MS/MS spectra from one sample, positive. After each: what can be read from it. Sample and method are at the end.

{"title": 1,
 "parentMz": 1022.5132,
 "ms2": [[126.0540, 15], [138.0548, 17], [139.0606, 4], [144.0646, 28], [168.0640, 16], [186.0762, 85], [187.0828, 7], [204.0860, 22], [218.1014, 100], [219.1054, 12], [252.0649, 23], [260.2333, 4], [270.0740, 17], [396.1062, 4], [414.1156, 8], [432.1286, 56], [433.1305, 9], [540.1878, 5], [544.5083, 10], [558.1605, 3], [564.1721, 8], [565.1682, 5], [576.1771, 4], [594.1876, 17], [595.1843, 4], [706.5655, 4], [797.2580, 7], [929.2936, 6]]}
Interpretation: Low-mass fragments fit 144.0646 C6H10NO3+, 138.0548 C7H8NO2+. Retention time: 9.0 min.

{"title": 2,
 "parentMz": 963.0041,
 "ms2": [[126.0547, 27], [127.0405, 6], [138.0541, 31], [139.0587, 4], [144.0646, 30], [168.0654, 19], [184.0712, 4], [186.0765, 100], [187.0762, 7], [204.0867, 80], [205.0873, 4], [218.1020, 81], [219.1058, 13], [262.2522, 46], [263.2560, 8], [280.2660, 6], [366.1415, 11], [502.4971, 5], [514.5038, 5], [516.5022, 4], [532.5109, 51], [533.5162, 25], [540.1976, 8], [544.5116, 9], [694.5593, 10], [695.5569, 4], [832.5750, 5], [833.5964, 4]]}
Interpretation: Low-mass fragments fit 168.0654 C8H10NO3+, 144.0646 C6H10NO3+, 126.0547 C6H8NO2+. Retention time: 9.1 min.

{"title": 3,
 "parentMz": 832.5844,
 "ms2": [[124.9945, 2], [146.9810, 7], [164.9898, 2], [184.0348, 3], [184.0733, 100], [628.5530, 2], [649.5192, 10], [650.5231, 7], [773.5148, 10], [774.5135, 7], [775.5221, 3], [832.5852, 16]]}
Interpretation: Best ion formula, uncertain: C46H84NNaO8P+. Likely class: Glycerophospholipids. Retention time: 9.1 min.
Peak assignments: 146.9810 = C2H5NaO4P+; 649.5192 = C43H69O4+ loss of C3H15NNaO4P; 832.5852 = C46H84NNaO8P+ (precursor)

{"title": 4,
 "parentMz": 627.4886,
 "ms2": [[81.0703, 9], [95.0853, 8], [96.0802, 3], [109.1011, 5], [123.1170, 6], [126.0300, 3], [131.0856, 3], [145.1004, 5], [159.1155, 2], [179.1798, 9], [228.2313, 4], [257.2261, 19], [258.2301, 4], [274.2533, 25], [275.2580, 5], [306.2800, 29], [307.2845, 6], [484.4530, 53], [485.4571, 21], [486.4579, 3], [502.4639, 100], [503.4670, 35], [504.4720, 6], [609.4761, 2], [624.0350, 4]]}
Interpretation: Low-mass fragments fit 123.1170 C9H15+, 109.1011 C8H13+, 95.0853 C7H11+, 81.0703 C6H9+. Retention time: 9.1 min.

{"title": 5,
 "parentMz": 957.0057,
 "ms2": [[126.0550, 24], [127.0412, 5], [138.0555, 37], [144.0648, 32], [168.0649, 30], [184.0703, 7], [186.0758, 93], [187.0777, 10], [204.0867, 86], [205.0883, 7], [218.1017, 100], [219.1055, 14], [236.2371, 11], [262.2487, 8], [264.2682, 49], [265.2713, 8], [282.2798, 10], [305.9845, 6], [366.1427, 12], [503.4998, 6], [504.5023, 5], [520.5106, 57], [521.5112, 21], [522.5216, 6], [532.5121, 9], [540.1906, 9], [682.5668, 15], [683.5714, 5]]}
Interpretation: Low-mass fragments fit 168.0649 C8H10NO3+, 144.0648 C6H10NO3+, 126.0550 C6H8NO2+. Retention time: 9.1 min.

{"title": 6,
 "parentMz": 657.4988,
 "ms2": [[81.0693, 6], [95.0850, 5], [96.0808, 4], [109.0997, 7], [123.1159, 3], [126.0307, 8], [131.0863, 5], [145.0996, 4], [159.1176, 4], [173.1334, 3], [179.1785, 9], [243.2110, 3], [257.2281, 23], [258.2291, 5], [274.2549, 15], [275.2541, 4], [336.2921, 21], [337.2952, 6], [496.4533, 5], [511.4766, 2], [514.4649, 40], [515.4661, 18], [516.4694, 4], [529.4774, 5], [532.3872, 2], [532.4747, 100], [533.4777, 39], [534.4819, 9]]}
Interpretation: Low-mass fragments fit 95.0850 C7H11+, 81.0693 C6H9+. Retention time: 9.2 min.

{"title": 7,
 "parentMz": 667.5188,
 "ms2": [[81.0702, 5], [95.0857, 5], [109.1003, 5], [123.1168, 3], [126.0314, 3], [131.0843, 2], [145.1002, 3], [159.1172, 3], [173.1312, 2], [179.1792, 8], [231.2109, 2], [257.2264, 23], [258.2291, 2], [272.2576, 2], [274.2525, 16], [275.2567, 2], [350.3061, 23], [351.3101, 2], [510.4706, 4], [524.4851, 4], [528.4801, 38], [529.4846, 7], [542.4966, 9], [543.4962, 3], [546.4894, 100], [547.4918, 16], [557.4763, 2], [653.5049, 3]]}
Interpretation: Low-mass fragments fit 109.1003 C8H13+, 81.0702 C6H9+. Retention time: 9.7 min.

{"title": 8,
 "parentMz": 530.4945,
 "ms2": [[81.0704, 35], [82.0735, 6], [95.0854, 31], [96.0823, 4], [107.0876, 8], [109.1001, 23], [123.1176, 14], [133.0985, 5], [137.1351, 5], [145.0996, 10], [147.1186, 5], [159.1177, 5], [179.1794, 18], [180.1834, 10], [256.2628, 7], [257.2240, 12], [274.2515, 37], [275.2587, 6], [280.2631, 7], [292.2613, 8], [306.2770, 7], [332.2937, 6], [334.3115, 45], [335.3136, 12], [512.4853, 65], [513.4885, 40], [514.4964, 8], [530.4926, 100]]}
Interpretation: Low-mass fragments fit 109.1001 C8H13+, 95.0854 C7H11+. Retention time: 9.8 min.

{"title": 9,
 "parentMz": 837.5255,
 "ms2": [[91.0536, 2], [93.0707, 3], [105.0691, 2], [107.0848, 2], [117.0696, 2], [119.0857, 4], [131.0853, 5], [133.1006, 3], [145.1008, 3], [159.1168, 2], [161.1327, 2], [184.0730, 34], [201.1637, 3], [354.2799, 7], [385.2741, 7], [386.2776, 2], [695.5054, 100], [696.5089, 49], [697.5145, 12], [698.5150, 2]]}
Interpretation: Best ion formula, uncertain: C49H75NO8P+. What was isolated is the M+1 isotope of that ion. Retention time: 10.0 min.

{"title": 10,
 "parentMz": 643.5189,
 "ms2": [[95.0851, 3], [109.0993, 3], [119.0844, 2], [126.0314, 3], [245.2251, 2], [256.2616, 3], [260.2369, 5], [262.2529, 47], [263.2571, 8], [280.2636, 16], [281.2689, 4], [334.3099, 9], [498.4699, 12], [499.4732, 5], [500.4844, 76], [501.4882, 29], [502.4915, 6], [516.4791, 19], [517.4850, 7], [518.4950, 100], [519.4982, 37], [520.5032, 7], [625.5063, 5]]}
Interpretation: Tentatively CCCCCCCCCC=CCCC=CC(O)C(COP(=O)(O)CCN)NC(=O)CCCCCCCCCCCCCCC or a related isomer (C36H71N2O5P, [M+H]+). Retention time: 10.0 min.
Ranked candidates for C36H71N2O5P [M+H]+: CCCCCCCCCC=CCCC=CC(O)C(COP(=O)(O)CCN)NC(=O)CCCCCCCCCCCCCCC: 0.44; none of these: 0.56
Peak assignments: 260.2369 = C18H30N+; 262.2529 = C18H32N+; 280.2636 = C18H34NO+; 334.3099 = C22H40NO+; 625.5063 = C36H70N2O4P+ loss of H2O

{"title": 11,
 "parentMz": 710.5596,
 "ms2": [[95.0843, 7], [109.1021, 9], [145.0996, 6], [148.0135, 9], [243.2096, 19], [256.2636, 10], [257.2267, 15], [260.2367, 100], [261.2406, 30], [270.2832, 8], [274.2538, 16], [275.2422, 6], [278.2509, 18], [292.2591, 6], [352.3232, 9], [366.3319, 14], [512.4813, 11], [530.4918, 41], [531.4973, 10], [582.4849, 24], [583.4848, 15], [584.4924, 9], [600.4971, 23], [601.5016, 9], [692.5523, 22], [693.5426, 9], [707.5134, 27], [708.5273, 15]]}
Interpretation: Probably HexCer 35:3;O2, C41H75NO8, as [M+H]+. Retention time: 10.1 min.
Peak assignments: 95.0843 = C7H11+; 243.2096 = C18H27+; 256.2636 = C16H34NO+; 257.2267 = C19H29+; 260.2367 = C18H30N+; 512.4813 = C35H62NO+ loss of C6H14O7; 530.4918 = C35H64NO2+ loss of C6H12O6; 582.4849 = C38H64NO3+ loss of C3H12O5; 600.4971 = C38H66NO4+ loss of C3H10O4

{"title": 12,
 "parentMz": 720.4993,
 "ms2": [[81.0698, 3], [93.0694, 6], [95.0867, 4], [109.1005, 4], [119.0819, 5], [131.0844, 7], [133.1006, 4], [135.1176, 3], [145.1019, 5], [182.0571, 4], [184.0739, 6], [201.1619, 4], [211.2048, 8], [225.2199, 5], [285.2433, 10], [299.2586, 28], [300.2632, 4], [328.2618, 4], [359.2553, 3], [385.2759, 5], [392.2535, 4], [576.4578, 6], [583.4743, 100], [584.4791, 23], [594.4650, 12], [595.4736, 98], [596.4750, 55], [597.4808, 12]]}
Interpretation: Best ion formula, uncertain: C41H71NO7P+. Retention time: 10.1 min.

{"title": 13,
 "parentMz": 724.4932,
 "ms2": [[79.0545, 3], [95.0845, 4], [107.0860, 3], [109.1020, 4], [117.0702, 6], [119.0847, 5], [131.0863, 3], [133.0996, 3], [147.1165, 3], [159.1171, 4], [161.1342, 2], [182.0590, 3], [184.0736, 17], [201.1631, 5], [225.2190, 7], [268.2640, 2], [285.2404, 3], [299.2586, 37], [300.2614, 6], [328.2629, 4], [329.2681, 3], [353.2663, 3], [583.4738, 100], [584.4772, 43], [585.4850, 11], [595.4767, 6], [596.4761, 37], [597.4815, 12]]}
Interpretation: The ion is C40H71NO8P+. Retention time: 10.1 min.

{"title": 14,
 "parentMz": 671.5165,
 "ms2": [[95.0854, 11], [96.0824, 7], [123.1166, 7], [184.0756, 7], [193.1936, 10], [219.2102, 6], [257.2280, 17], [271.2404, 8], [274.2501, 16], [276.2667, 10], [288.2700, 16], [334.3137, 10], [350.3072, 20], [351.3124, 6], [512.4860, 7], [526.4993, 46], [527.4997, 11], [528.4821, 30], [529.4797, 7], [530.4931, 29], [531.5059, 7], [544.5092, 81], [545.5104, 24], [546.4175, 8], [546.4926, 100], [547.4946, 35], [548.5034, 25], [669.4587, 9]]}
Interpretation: Neutral losses: C2H8NO4P to 530.4931. Low-mass fragments fit 123.1166 C9H15+, 95.0854 C7H11+. Retention time: 10.2 min.

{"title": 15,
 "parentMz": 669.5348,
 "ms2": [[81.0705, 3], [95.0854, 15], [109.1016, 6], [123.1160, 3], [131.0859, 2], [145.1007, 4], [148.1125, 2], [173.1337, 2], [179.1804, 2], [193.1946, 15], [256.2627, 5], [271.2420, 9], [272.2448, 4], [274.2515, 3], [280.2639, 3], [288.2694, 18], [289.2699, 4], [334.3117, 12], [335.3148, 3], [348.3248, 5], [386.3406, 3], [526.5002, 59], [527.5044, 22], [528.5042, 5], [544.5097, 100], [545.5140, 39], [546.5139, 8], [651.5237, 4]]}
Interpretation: Low-mass fragments fit 109.1016 C8H13+, 95.0854 C7H11+. Retention time: 10.4 min.

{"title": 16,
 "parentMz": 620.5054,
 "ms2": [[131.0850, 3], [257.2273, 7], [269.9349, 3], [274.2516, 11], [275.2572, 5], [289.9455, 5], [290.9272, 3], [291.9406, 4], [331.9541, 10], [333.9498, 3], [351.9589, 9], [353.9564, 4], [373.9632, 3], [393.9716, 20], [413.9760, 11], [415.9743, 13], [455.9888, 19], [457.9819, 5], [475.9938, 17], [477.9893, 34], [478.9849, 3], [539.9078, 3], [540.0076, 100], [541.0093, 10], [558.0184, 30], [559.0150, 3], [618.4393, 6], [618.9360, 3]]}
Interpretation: Likely inorganic or metal-containing ion. Retention time: 10.4 min.

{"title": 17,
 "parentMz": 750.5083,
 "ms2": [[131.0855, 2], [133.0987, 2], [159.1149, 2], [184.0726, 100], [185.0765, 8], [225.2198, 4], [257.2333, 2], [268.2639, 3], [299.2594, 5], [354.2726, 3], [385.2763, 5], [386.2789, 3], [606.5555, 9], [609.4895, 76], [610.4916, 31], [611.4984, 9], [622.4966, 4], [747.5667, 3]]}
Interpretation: The ion is C42H73NO8P+. Retention time: 10.4 min.

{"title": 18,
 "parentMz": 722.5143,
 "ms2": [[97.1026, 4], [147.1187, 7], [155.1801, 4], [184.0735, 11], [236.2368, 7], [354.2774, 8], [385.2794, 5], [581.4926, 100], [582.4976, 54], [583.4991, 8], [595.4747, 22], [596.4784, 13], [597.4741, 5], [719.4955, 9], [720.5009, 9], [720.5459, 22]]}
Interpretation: Best ion formula, uncertain: C41H73NO7P+. Retention time: 10.5 min.
Peak assignments: 184.0735 = C5H15NO4P+; 236.2368 = C16H30N+; 354.2774 = C24H36NO+; 581.4926 = C39H65O3+ loss of C2H8NO4P; 582.4976 = C35H69NO3P+ loss of C6H4O4; 596.4784 = C35H67NO4P+ loss of C6H6O3

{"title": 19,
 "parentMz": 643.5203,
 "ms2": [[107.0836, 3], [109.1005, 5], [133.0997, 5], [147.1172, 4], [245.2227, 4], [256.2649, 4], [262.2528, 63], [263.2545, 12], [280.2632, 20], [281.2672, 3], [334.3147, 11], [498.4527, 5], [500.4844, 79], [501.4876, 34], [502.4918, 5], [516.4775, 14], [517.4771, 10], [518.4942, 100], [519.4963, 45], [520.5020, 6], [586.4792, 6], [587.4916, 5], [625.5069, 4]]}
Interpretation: Tentatively CCCCCCCCCC=CCCC=CC(O)C(COP(=O)(O)CCN)NC(=O)CCCCCCCCCCCCCCC or a related isomer (C36H71N2O5P, [M+H]+). Likely class: Sphingolipids. Retention time: 10.5 min.
Ranked candidates for C36H71N2O5P [M+H]+: CCCCCCCCCC=CCCC=CC(O)C(COP(=O)(O)CCN)NC(=O)CCCCCCCCCCCCCCC: 0.26; none of these: 0.74
Peak assignments: 109.1005 = C8H13+; 262.2528 = C18H32N+; 280.2632 = C18H34NO+; 516.4775 = C34H62NO2+ loss of C2H10NO3P; 587.4916 = C33H68N2O4P+ loss of C3H4O; 625.5069 = C36H70N2O4P+ loss of H2O

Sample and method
Source given for the study: food metagenome
Mass spectrometer: maXis
Sample metadata: method: C18 reverse phase UHPLC, ESI positive, Bruker maXis impact HD; extract: ethanol-water (19:1); setting: solid material, frozen; material: Scallops_cooked_NS_as_to_cooking_method
Data set: GFOP - Food - Beverage - Data set 1
Tags: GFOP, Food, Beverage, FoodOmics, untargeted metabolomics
